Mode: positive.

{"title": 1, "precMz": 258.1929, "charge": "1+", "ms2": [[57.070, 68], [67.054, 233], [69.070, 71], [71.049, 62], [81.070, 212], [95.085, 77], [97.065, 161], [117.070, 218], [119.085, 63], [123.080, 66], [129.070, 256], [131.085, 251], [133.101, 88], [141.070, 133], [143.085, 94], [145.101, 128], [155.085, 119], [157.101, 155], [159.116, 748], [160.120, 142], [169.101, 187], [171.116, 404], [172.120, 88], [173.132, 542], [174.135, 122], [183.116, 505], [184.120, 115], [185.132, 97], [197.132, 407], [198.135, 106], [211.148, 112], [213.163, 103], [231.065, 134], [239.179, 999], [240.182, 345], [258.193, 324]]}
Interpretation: Best ion formula, uncertain: C18H25O+. The selected precursor is its M+1 isotope peak. Estimated probability 0.65. Eluted at 5.1 min.

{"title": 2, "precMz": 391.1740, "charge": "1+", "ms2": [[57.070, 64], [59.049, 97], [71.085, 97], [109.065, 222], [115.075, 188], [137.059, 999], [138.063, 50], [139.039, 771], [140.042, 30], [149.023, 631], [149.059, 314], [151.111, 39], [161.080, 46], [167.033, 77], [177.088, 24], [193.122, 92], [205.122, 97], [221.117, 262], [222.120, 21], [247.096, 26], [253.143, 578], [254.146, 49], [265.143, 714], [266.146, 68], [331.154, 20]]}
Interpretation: Best ion formula, uncertain: C21H27O7+. Estimated probability 0.83. Eluted at 5.3 min.
Peak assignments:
  57.070 = C4H9+
  59.049 = C3H7O+
  71.085 = C5H11+
  109.065 = C7H9O+
  115.075 = C6H11O2+
  137.059 = C8H9O2+
  139.039 = C7H7O3+
  149.023 = C8H5O3+
  149.059 = C9H9O2+
  161.080 = C7H13O4+
  167.033 = C8H7O4+
  193.122 = C12H17O2+
  205.122 = C13H17O2+
  221.117 = C13H17O3+
  253.143 = C14H21O4+
  265.143 = C15H21O4+

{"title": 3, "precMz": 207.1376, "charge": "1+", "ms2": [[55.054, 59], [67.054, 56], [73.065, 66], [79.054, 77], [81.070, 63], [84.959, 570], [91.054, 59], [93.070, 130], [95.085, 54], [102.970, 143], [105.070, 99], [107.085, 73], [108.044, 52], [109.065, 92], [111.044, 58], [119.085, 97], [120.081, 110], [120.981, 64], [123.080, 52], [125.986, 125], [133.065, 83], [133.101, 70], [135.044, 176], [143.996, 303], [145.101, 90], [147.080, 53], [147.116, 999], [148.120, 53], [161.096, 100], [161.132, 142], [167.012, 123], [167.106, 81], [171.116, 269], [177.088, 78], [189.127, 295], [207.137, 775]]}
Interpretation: Mass differences fit H2O to 189.127, 2 H2O to 171.116, CH2O2 to 161.132, C2H4O2 to 147.116. Low-mass fragments fit 167.106 C10H15O2+, 161.132 C12H17+, 147.116 C11H15+, 145.101 C11H13+, 133.101 C10H13+, 123.080 C8H11O+, 119.085 C9H11+, 111.044 C6H7O2+, 109.065 C7H9O+, 107.085 C8H11+, 105.070 C8H9+, 95.085 C7H11+, 93.070 C7H9+, 91.054 C7H7+, 81.070 C6H9+, 79.054 C6H7+, 73.065 C4H9O+, 67.054 C5H7+, 55.054 C4H7+. Eluted at 5.5 min.

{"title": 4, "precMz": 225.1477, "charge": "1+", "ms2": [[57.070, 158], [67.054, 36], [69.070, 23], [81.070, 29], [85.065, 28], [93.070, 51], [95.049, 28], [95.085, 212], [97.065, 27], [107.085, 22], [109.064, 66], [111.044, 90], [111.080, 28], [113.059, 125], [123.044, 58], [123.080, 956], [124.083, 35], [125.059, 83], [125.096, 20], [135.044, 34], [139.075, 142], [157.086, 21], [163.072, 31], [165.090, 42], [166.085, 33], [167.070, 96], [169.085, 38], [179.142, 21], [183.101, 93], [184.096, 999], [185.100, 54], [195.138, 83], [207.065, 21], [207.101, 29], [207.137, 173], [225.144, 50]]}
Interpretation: Likely formula C13H20O3 ([M+H]+, ion C13H21O3+). Estimated probability 0.94. Eluted at 5.5 min.
Peak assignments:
  57.070 = C4H9+
  93.070 = C7H9+
  95.085 = C7H11+
  109.064 = C7H9O+
  111.044 = C6H7O2+
  113.059 = C6H9O2+
  123.044 = C7H7O2+
  123.080 = C8H11O+
  125.059 = C7H9O2+
  139.075 = C8H11O2+
  165.090 = C10H13O2+
  167.070 = C9H11O3+
  183.101 = C10H15O3+
  195.138 = C12H19O2+
  207.137 = C13H19O2+

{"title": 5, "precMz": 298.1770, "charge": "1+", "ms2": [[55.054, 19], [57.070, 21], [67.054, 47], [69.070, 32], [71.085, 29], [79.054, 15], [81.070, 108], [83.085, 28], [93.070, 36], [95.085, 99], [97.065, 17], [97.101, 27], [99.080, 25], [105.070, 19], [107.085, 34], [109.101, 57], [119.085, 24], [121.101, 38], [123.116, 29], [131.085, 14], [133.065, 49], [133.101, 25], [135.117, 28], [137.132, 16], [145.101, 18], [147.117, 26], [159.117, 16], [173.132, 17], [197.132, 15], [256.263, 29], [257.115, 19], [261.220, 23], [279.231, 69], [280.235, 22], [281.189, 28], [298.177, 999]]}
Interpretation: Likely formula C17H25NO2 ([M+Na]+, ion C17H25NNaO2+). Another ion of the same compound would help confirm this. Estimated probability 0.78. Eluted at 5.6 min.
Peak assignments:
  55.054 = C4H7+
  57.070 = C4H9+
  67.054 = C5H7+
  69.070 = C5H9+
  71.085 = C5H11+
  79.054 = C6H7+
  81.070 = C6H9+
  83.085 = C6H11+
  93.070 = C7H9+
  95.085 = C7H11+
  97.065 = C6H9O+
  97.101 = C7H13+
  99.080 = C6H11O+
  105.070 = C8H9+
  107.085 = C8H11+
  109.101 = C8H13+
  119.085 = C9H11+
  121.101 = C9H13+
  123.116 = C9H15+
  131.085 = C10H11+
  133.065 = C9H9O+
  133.101 = C10H13+
  135.117 = C10H15+
  137.132 = C10H17+
  145.101 = C11H13+
  147.117 = C11H15+
  159.117 = C12H15+
  173.132 = C13H17+
  197.132 = C15H17+
  298.177 = C17H25NNaO2+ precursor

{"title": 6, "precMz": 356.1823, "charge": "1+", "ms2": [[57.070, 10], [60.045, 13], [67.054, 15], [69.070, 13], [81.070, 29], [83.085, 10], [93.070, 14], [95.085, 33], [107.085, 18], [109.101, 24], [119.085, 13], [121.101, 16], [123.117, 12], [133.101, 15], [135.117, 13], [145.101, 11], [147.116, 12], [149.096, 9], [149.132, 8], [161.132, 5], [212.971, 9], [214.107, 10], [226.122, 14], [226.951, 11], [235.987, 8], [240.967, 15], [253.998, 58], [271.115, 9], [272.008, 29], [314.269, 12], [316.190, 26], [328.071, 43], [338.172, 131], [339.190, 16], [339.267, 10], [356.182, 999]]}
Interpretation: Best ion formula, uncertain: C19H27NNaO4+. Estimated probability 0.59. Eluted at 5.6 min.
Peak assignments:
  57.070 = C4H9+
  60.045 = C2H6NO+
  67.054 = C5H7+
  69.070 = C5H9+
  81.070 = C6H9+
  83.085 = C6H11+
  93.070 = C7H9+
  95.085 = C7H11+
  107.085 = C8H11+
  109.101 = C8H13+
  119.085 = C9H11+
  121.101 = C9H13+
  123.117 = C9H15+
  133.101 = C10H13+
  135.117 = C10H15+
  145.101 = C11H13+
  147.116 = C11H15+
  149.096 = C10H13O+
  149.132 = C11H17+
  214.107 = C10H16NO4+
  226.122 = C15H16NO+
  316.190 = C19H26NO3+
  338.172 = C19H25NNaO3+
  356.182 = C19H27NNaO4+ precursor

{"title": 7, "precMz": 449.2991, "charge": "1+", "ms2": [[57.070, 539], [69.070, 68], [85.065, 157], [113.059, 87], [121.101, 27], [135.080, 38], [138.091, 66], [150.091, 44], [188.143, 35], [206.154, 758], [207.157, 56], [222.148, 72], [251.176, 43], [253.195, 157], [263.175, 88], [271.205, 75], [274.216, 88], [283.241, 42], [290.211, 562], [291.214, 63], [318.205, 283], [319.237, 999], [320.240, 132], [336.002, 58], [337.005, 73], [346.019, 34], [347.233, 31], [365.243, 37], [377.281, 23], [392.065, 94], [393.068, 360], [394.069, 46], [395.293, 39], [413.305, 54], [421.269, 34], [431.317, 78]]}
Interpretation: Low-mass fragments fit 138.091 C8H12NO+, 113.059 C6H9O2+, 85.065 C5H9O+, 69.070 C5H9+, 57.070 C4H9+. Candidate ion formulas, none certain: C25H41N2O5+ (score 0.26, explains 76%). Eluted at 5.7 min.

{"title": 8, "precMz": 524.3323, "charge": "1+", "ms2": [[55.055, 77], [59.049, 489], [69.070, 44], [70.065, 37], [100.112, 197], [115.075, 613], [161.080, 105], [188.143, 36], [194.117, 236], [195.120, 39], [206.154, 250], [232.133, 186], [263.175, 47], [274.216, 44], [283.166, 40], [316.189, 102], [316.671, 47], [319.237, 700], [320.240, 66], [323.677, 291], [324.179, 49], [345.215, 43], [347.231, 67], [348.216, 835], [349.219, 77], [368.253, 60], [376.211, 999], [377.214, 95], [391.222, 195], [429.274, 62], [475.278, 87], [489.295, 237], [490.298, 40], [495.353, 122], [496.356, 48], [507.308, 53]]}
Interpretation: Best ion formula, uncertain: C27H46N3O7+. Another ion of the same compound would help confirm this. Estimated probability 0.83. Eluted at 5.8 min.
Peak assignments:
  55.055 = C4H7+
  59.049 = C3H7O+
  69.070 = C5H9+
  100.112 = C6H14N+
  115.075 = C6H11O2+
  161.080 = C7H13O4+
  194.117 = C11H16NO2+
  206.154 = C13H20NO+
  232.133 = C14H18NO2+
  263.175 = C15H23N2O2+
  274.216 = C18H28NO+
  319.237 = C19H31N2O2+
  324.179 = C17H26NO5+
  345.215 = C20H29N2O3+
  347.231 = C20H31N2O3+
  348.216 = C20H30NO4+
  368.253 = C19H34N3O4+
  376.211 = C21H30NO5+
  391.222 = C21H31N2O5+
  429.274 = C25H37N2O4+
  475.278 = C26H39N2O6+
  489.295 = C27H41N2O6+

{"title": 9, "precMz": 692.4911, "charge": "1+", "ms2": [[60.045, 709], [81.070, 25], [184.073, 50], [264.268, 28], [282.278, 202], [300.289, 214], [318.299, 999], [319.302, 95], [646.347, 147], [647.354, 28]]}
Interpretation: Low-mass fragments fit 60.045 C2H6NO+. Candidate ion formulas, none certain: C36H70NO11+ (score 0.10, explains 81%). Eluted at 6.0 min.

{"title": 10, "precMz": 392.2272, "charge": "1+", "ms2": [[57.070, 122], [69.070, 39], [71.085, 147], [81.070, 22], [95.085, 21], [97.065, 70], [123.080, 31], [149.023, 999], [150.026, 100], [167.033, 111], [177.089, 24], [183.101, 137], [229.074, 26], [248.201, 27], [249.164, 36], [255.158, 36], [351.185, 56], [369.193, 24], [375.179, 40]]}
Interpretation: Low-mass fragments fit 97.065 C6H9O+, 71.085 C5H11+, 57.070 C4H9+. Eluted at 6.0 min.

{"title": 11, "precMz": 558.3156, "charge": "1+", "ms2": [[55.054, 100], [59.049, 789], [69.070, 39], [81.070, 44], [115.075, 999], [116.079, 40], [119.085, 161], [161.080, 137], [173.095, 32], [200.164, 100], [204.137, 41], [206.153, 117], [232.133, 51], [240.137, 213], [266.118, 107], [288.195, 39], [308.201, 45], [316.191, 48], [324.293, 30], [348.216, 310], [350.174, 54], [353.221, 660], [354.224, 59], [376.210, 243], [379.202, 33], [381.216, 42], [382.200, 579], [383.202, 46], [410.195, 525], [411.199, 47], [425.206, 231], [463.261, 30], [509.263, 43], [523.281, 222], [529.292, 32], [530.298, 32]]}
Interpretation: Likely formula C30H43N3O7 ([M+H]+, ion C30H44N3O7+). Estimated probability 0.81. Eluted at 6.0 min.
Peak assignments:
  55.054 = C4H7+
  59.049 = C3H7O+
  81.070 = C6H9+
  115.075 = C6H11O2+
  119.085 = C9H11+
  161.080 = C7H13O4+
  200.164 = C11H22NO2+
  204.137 = C13H18NO+
  206.153 = C13H20NO+
  232.133 = C14H18NO2+
  240.137 = C16H18NO+
  266.118 = C17H16NO2+
  308.201 = C21H26NO+
  348.216 = C20H30NO4+
  350.174 = C22H24NO3+
  353.221 = C22H29N2O2+
  376.210 = C21H30NO5+
  381.216 = C23H29N2O3+
  382.200 = C23H28NO4+
  410.195 = C24H28NO5+
  425.206 = C24H29N2O5+
  509.263 = C29H37N2O6+

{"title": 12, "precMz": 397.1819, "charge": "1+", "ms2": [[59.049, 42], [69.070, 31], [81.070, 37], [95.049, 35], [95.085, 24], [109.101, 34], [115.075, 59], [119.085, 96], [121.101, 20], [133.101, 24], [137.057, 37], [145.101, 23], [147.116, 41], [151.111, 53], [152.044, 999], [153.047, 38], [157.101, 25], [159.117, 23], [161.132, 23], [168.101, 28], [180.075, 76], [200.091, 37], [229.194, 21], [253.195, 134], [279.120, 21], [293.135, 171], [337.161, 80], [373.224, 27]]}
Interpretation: Low-mass fragments fit 151.111 C10H15O+, 119.085 C9H11+, 115.075 C6H11O2+. Candidate ion formulas, none certain: C18H30NaO8+ (score 0.19, explains 80%). Eluted at 6.1 min.

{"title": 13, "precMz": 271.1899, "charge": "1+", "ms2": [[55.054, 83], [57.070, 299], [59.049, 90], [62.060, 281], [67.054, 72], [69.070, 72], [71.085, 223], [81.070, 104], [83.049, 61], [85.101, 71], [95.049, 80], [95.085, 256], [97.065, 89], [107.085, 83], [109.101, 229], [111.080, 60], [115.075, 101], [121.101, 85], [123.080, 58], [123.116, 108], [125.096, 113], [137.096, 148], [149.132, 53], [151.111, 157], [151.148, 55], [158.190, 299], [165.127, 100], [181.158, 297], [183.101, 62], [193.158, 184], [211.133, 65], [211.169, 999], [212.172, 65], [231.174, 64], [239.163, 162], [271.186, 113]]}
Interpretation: Likely formula C15H26O4 ([M+H]+, ion C15H27O4+). Estimated probability 0.84. Eluted at 6.2 min.
Structure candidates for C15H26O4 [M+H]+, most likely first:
  dimethyl (Z)-2-methyl-3-octylbut-2-enedioate, CCCCCCCCC(C(=O)OC)=C(C)C(=O)OC (0.05)
  dimethyl (Z)-2-butyl-3-pentylbut-2-enedioate, CCCCCC(C(=O)OC)=C(CCCC)C(=O)OC (0.04)
  dimethyl (Z)-2-hexyl-3-propylbut-2-enedioate, CCCCCCC(C(=O)OC)=C(CCC)C(=O)OC (0.03)
  other (0.88)
Peak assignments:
  55.054 = C4H7+
  57.070 = C4H9+
  59.049 = C3H7O+
  67.054 = C5H7+
  69.070 = C5H9+
  71.085 = C5H11+
  81.070 = C6H9+
  83.049 = C5H7O+
  85.101 = C6H13+
  95.049 = C6H7O+
  95.085 = C7H11+
  97.065 = C6H9O+
  107.085 = C8H11+
  109.101 = C8H13+
  111.080 = C7H11O+
  115.075 = C6H11O2+
  121.101 = C9H13+
  123.080 = C8H11O+
  123.116 = C9H15+
  125.096 = C8H13O+
  137.096 = C9H13O+
  149.132 = C11H17+
  151.111 = C10H15O+
  151.148 = C11H19+
  165.127 = C11H17O+
  181.158 = C12H21O+
  183.101 = C10H15O3+
  193.158 = C13H21O+
  211.133 = C12H19O3+
  211.169 = C13H23O2+
  239.163 = C14H23O3+

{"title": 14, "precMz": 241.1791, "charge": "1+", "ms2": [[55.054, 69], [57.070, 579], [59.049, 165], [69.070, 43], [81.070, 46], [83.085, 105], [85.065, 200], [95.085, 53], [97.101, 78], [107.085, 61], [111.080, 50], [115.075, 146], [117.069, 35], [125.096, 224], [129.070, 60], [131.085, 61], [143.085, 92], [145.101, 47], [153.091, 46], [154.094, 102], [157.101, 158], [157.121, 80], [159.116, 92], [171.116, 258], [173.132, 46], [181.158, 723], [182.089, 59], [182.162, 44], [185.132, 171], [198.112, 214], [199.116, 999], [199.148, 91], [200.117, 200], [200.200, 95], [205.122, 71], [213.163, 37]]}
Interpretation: Likely formula C14H24O3 ([M+H]+, ion C14H25O3+). Estimated probability 0.73. Eluted at 6.2 min.
Peak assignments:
  55.054 = C4H7+
  57.070 = C4H9+
  59.049 = C3H7O+
  69.070 = C5H9+
  81.070 = C6H9+
  83.085 = C6H11+
  85.065 = C5H9O+
  95.085 = C7H11+
  97.101 = C7H13+
  107.085 = C8H11+
  111.080 = C7H11O+
  115.075 = C6H11O2+
  125.096 = C8H13O+
  129.070 = C10H9+
  131.085 = C10H11+
  143.085 = C11H11+
  145.101 = C11H13+
  153.091 = C9H13O2+
  157.101 = C12H13+
  157.121 = C9H17O2+
  159.116 = C12H15+
  171.116 = C13H15+
  173.132 = C13H17+
  181.158 = C12H21O+

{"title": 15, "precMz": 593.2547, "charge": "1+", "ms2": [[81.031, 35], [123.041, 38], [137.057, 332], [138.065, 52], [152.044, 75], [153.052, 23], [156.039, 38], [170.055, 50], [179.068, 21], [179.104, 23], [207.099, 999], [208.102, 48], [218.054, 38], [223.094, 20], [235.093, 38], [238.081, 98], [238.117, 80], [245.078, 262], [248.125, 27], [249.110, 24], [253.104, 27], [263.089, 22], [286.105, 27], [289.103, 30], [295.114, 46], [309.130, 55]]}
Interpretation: Best ion formula, uncertain: C28H42NaO12+. Estimated probability 0.66. Eluted at 6.3 min.
Peak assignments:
  137.057 = C6H10NaO2+
  207.099 = C10H16NaO3+
  245.078 = C12H14NaO4+
  295.114 = C13H20NaO6+
  309.130 = C14H22NaO6+

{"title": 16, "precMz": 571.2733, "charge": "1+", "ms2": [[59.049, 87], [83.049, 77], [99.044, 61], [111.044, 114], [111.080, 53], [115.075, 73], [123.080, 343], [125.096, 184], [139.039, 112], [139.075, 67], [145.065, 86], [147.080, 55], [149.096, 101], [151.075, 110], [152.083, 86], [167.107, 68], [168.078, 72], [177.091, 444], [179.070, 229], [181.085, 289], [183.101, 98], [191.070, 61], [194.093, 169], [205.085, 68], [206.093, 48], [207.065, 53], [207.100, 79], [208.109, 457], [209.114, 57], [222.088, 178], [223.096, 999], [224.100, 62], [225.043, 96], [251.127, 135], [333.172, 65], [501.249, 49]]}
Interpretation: Best ion formula, uncertain: C28H43O12+. Estimated probability 0.83. Eluted at 6.3 min.
Structure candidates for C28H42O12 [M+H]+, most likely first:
  CCC(O)(Cc1cc(OC)c(OC)c(OC)c1)C(O)C(O)(Cc1cc(OC)c(OC)c(OC)c1)C(O)C(O)CO (0.08)
  CCC(O)(Cc1cc(OC)cc(OC)c1OC)C(O)C(O)(Cc1cc(OC)cc(OC)c1OC)C(O)C(O)CO (0.04)
  other (0.88)
Peak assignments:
  59.049 = C3H7O+
  83.049 = C5H7O+
  99.044 = C5H7O2+
  111.044 = C6H7O2+
  111.080 = C7H11O+
  115.075 = C6H11O2+
  123.080 = C8H11O+
  125.096 = C8H13O+
  139.039 = C7H7O3+
  139.075 = C8H11O2+
  145.065 = C10H9O+
  147.080 = C10H11O+
  149.096 = C10H13O+
  151.075 = C9H11O2+
  167.107 = C10H15O2+
  177.091 = C11H13O2+
  179.070 = C10H11O3+
  181.085 = C10H13O3+
  183.101 = C10H15O3+
  191.070 = C11H11O3+
  194.093 = C11H14O3+•
  205.085 = C12H13O3+
  207.065 = C11H11O4+
  207.100 = C12H15O3+
  208.109 = C12H16O3+•
  222.088 = C12H14O4+•
  223.096 = C12H15O4+
  251.127 = C14H19O4+

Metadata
Source: Alternaria
Acquired on: Q Exactive
Study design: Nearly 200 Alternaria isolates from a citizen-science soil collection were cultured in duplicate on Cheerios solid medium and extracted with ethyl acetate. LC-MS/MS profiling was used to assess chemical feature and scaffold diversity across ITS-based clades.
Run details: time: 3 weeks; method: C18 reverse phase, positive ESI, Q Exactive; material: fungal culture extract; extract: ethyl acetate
Project: Chemical and Genetic Fungal Diversity
